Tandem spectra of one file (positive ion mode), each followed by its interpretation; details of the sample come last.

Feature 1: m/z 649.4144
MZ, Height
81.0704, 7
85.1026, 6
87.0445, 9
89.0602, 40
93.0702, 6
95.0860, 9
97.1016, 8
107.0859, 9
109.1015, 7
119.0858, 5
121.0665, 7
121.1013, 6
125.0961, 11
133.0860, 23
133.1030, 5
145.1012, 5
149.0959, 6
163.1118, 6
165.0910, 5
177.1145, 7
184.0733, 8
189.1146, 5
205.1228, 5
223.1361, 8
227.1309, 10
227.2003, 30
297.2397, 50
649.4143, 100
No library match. No confident formula. Small ions: 145.1012 C11H13+, 121.1013 C9H13+, 119.0858 C9H11+, 109.1015 C8H13+, 107.0859 C8H11+, 97.1016 C7H13+, 95.0860 C7H11+, 93.0702 C7H9+, 89.0602 C4H9O2+, 87.0445 C4H7O2+, 81.0704 C6H9+. Commonly read as 89.0602 (polyethylene glycol unit), though other structures fit. Observed at 316 s.

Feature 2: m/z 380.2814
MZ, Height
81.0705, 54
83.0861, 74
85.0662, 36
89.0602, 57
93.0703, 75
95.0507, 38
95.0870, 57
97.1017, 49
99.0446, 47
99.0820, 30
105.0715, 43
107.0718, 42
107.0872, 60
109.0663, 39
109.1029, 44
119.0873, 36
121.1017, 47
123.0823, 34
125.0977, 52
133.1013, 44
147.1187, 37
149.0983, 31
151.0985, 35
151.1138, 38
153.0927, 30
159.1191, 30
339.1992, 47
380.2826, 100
Ion formula probably C22H38NO4+. This ion alone may not settle the call. Observed at 282 s.

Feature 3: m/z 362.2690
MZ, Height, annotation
81.0704, 21, C6H9+
83.0861, 19, C6H11+
85.0660, 12, 
89.0601, 23, 
93.0704, 23, C7H9+
95.0860, 26, C7H11+
97.1015, 16, C7H13+
99.0443, 13, C5H7O2+
101.0603, 13, C5H9O2+
105.0702, 14, C8H9+
107.0859, 26, C8H11+
109.0649, 14, C7H9O+
109.1014, 26, C8H13+
119.0871, 13, 
121.1011, 20, C9H13+
125.0961, 17, 
127.1131, 12, 
133.1010, 19, C10H13+
135.1168, 13, C10H15+
145.1010, 17, C11H13+
147.1167, 16, C11H15+
151.0964, 13, 
201.1635, 18, C15H21+
229.1586, 100, C16H21O+
230.1620, 23, 
299.1995, 31, 
317.2119, 13, C20H29O3+
362.2697, 50, precursor
C22H36NO3+; most likely C22H32O3 as [M+NH4]+. No structure assigned. Observed at 295 s.

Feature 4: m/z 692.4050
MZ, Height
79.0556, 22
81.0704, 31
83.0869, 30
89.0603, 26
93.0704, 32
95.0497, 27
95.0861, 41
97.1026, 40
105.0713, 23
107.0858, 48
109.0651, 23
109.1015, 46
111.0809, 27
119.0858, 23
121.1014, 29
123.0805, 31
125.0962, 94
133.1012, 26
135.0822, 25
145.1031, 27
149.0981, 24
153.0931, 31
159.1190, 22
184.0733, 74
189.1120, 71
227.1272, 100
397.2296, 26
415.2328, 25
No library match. No confident formula. Small ions: 133.1012 C10H13+, 121.1014 C9H13+, 119.0858 C9H11+, 111.0809 C7H11O+, 109.1015 C8H13+, 109.0651 C7H9O+, 107.0858 C8H11+, 95.0861 C7H11+, 95.0497 C6H7O+, 93.0704 C7H9+, 89.0603 C4H9O2+, 81.0704 C6H9+. Commonly read as 89.0603 (polyethylene glycol unit), though other structures fit. Observed at 302 s.

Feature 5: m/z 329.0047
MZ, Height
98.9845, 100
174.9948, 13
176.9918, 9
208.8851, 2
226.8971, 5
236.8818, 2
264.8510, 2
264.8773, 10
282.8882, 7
Reads as inorganic or metal-containing ion. Observed at 498 s.

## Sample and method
Listed for the study as a whole: Homo sapiens, environmental samples
Acquired on: Orbitrap (Q-Exactive)
Study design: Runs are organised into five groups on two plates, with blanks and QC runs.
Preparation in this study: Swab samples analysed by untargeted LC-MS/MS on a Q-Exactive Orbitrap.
Material: swab
